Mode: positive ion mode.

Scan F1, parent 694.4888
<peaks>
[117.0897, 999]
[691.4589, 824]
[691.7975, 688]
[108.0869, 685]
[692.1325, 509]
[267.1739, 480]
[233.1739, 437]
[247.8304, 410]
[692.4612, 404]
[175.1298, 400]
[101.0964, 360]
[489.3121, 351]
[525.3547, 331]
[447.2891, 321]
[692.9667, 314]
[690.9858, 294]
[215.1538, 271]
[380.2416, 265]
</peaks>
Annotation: Not annotated. tR 9.6 min.

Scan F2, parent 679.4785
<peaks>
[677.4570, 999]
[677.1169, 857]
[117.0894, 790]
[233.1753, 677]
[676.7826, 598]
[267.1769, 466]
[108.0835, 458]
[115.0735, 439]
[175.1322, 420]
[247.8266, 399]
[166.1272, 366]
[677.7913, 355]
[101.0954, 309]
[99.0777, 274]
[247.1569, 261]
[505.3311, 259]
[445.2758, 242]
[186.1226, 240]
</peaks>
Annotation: Fragments with one fitting formula: 101.0954 C6H13O+. tR 9.7 min.

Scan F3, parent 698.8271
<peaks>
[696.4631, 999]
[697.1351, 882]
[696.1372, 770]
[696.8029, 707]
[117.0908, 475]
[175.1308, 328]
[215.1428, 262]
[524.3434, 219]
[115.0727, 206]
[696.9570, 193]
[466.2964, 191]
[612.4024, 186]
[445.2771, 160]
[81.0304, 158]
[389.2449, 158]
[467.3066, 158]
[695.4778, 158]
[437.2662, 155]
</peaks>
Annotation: Fragments with one fitting formula: 117.0908 C6H13O2+. tR 9.9 min.

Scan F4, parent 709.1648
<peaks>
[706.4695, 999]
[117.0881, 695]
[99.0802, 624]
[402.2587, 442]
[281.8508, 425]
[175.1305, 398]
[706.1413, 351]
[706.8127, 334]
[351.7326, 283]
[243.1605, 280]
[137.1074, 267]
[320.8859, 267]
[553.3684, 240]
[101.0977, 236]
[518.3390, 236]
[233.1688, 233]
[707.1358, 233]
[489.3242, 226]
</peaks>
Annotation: Fragments with one fitting formula: 137.1074 C8H13N2+, 99.0802 C6H11O+. tR 9.5 min.

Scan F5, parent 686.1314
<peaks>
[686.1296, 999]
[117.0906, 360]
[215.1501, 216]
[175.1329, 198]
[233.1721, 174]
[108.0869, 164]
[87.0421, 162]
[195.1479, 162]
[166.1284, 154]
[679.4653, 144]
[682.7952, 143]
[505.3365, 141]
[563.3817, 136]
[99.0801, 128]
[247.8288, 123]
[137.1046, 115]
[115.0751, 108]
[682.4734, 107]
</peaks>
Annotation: Fragments with one fitting formula: 117.0906 C6H13O2+, 115.0751 C6H11O2+, 99.0801 C6H11O+. tR 9.7 min.

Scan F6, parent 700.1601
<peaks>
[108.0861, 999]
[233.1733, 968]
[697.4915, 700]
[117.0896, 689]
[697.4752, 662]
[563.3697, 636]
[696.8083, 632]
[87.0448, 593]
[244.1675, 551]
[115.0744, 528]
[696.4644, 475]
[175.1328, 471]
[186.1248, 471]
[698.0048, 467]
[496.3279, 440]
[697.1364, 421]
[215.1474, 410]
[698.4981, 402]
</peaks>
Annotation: Best ion formula, uncertain: C43H26NO9+. Some main peaks are unassigned, so the spectrum may be mixed. tR 9.7 min.

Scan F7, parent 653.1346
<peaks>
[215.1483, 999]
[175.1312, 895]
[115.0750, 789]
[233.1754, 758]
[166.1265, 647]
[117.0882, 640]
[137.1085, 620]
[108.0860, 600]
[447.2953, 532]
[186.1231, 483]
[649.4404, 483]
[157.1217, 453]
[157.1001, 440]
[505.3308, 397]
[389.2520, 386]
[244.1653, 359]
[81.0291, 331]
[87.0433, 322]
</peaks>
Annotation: Fragments with one fitting formula: 157.1217 C9H17O2+, 157.1001 C12H13+, 115.0750 C6H11O2+, 87.0433 C4H7O2+. tR 9.5 min.

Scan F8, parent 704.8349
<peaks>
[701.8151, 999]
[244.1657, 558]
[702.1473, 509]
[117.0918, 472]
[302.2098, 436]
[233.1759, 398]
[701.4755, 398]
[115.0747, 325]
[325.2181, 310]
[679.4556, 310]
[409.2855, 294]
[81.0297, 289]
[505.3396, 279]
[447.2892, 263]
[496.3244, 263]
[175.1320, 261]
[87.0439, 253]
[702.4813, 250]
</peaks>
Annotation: Fragments with one fitting formula: 115.0747 C6H11O2+, 87.0439 C4H7O2+. tR 10.0 min.

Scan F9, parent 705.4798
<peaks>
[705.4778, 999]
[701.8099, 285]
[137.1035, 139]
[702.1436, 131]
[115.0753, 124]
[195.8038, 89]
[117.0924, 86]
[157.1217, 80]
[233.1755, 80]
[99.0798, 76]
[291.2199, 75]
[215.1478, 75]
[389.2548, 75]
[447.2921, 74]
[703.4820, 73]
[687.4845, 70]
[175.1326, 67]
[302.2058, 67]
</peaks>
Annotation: Fragments with one fitting formula: 157.1217 C9H17O2+, 115.0753 C6H11O2+, 99.0798 C6H11O+. tR 9.9 min.

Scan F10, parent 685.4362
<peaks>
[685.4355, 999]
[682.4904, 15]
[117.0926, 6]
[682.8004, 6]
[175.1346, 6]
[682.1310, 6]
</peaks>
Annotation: The ion is C42H63NaO4P+. Another ion of the same compound would help confirm this. tR 10.1 min.

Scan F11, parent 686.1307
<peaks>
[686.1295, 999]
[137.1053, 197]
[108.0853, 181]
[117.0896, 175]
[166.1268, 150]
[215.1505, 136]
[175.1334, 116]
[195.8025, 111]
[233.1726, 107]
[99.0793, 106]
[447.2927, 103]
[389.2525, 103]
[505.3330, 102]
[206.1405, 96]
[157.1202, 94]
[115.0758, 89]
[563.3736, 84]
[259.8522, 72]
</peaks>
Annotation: No confident match or formula. tR 9.7 min.

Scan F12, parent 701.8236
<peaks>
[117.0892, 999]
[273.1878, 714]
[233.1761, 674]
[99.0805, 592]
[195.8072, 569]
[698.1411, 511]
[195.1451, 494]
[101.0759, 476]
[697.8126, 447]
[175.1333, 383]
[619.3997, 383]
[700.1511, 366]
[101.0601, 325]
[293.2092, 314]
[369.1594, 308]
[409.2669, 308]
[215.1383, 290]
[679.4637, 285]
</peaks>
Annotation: Fragments with one fitting formula: 99.0805 C6H11O+. tR 9.5 min.

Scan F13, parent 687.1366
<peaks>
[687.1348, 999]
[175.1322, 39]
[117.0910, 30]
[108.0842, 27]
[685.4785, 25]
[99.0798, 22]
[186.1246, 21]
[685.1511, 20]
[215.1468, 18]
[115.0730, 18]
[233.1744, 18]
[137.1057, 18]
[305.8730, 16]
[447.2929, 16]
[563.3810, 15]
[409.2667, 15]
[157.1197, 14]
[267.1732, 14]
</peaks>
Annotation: Fragments with one fitting formula: 117.0910 C6H13O2+, 99.0798 C6H11O+. tR 9.7 min.

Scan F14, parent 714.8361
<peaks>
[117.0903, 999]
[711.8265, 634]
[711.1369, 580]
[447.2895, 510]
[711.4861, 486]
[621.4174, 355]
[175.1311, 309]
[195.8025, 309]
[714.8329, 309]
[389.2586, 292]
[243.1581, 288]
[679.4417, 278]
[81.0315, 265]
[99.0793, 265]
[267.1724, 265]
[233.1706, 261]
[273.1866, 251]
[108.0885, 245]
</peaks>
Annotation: Fragments with one fitting formula: 117.0903 C6H13O2+. tR 9.6 min.

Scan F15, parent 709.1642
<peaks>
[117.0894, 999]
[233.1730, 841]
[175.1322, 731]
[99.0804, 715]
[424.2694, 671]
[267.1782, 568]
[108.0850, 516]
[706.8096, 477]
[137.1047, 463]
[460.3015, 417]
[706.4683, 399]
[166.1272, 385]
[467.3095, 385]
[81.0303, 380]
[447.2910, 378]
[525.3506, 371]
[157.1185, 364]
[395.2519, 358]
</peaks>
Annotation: Fragments with one fitting formula: 99.0804 C6H11O+. tR 9.6 min.

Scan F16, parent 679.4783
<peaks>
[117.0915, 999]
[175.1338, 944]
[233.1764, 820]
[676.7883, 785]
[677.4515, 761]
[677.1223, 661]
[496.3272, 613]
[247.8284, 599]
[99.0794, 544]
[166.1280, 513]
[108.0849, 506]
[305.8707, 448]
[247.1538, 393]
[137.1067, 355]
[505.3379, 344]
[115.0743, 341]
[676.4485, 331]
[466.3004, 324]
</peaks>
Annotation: Fragments with one fitting formula: 137.1067 C8H13N2+. tR 9.7 min.

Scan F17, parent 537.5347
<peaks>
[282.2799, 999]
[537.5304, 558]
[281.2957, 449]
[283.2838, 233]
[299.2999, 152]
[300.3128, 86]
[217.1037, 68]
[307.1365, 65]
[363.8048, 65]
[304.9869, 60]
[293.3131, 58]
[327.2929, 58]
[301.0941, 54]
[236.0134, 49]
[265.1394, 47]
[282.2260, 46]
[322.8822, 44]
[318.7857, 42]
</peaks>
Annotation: The ion is C34H69N2O2+. A better scan would help confirm this. tR 10.3 min.

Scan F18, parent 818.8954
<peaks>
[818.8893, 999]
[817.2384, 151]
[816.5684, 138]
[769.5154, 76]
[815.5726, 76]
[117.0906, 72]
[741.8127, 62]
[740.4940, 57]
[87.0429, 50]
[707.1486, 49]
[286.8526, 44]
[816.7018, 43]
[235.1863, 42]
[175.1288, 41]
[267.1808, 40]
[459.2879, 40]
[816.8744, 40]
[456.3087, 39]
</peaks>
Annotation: Fragments with one fitting formula: 117.0906 C6H13O2+, 87.0429 C4H7O2+. tR 10.1 min.

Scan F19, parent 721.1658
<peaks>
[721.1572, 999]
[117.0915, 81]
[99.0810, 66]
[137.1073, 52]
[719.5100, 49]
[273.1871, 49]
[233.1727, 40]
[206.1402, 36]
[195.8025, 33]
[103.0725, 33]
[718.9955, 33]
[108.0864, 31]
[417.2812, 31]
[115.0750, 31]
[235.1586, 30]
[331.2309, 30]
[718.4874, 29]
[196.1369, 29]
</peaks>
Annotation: Fragments with one fitting formula: 137.1073 C8H13N2+, 115.0750 C6H11O2+. tR 9.8 min.

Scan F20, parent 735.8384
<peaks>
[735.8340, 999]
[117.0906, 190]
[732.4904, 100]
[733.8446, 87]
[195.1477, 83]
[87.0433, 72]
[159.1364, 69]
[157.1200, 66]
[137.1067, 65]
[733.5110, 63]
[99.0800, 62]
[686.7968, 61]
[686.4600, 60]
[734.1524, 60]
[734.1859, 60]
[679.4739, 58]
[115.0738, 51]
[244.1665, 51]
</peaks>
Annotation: Fragments with one fitting formula: 137.1067 C8H13N2+, 117.0906 C6H13O2+, 99.0800 C6H11O+, 87.0433 C4H7O2+. tR 9.7 min.

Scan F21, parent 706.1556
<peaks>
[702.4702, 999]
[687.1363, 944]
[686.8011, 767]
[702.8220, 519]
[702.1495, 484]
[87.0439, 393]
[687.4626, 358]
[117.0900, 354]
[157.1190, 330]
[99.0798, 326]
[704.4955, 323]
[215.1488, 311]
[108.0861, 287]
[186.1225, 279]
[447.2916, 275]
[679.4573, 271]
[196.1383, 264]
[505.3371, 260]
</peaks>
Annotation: Fragments with one fitting formula: 99.0798 C6H11O+, 87.0439 C4H7O2+. tR 9.8 min.

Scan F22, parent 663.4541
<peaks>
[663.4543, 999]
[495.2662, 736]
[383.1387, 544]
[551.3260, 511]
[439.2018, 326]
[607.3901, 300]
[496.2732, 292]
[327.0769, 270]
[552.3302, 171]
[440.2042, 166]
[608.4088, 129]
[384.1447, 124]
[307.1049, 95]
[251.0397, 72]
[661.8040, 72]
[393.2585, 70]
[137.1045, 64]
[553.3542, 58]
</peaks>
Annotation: Likely Tris(2,4-di-tert-butylphenyl)phosphate, CC(C)(C)c1ccc(OP(=O)(Oc2ccc(C(C)(C)C)cc2C(C)(C)C)Oc2ccc(C(C)(C)C)cc2C(C)(C)C)c(C(C)(C)C)c1 (C42H63O4P, [M+H]+). Class: Organic phosphoric acids and derivatives. Confidence 0.80. tR 10.0 min.
Peak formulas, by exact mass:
  327.0769 = C18H16O4P+
  383.1387 = C22H24O4P+
  439.2018 = C26H32O4P+
  496.2732 = C30H41O4P+•
  551.3260 = C34H48O4P+
  607.3901 = C38H56O4P+ loss of C4H8
  663.4543 = C42H64O4P+ precursor
Ranked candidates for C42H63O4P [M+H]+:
  Tris(2,4-di-tert-butylphenyl)phosphate, CC(C)(C)c1ccc(OP(=O)(Oc2ccc(C(C)(C)C)cc2C(C)(C)C)Oc2ccc(C(C)(C)C)cc2C(C)(C)C)c(C(C)(C)C)c1: 80%
  something else: 20%

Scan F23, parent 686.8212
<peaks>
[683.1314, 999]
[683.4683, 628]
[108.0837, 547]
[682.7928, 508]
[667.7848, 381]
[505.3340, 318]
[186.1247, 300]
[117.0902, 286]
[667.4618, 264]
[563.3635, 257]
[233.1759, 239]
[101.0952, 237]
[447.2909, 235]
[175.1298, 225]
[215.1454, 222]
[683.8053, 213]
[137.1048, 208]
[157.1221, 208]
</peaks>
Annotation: Fragments with one fitting formula: 157.1221 C9H17O2+, 117.0902 C6H13O2+. tR 9.6 min.

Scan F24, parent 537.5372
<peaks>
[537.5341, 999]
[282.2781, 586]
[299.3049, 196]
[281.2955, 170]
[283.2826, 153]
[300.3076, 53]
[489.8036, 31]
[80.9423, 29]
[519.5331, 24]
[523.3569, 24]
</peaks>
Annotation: Best ion formula, uncertain: C34H69N2O2+. A better scan would help confirm this. Confidence 0.90. tR 10.4 min.
Peak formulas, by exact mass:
  282.2781 = C18H36NO+
  299.3049 = C18H39N2O+
  537.5341 = C34H69N2O2+ precursor
Ranked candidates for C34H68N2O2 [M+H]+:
  N-[2-(hexadecanoylamino)ethyl]hexadecanamide, CCCCCCCCCCCCCCCC(=O)NCCNC(=O)CCCCCCCCCCCCCCC: 31%
  2-hexyl-N-[2-(2-hexyldecanoylamino)ethyl]decanamide, CCCCCCCCC(CCCCCC)C(=O)NCCNC(=O)C(CCCCCC)CCCCCCCC: 6%
  something else: 63%

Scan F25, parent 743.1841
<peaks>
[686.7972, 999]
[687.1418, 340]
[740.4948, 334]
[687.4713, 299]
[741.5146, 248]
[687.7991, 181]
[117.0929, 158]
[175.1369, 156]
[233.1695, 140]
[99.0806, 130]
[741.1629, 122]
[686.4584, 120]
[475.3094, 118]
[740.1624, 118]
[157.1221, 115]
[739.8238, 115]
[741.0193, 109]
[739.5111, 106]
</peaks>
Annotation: Fragments with one fitting formula: 157.1221 C9H17O2+, 99.0806 C6H11O+. tR 9.7 min.

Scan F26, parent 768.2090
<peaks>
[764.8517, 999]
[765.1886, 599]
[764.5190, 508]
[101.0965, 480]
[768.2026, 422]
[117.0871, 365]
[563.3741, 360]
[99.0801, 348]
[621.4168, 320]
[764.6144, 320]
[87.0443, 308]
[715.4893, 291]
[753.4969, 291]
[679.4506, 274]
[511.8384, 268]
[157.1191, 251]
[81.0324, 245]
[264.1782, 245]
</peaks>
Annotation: Fragments with one fitting formula: 99.0801 C6H11O+, 87.0443 C4H7O2+. tR 10.0 min.
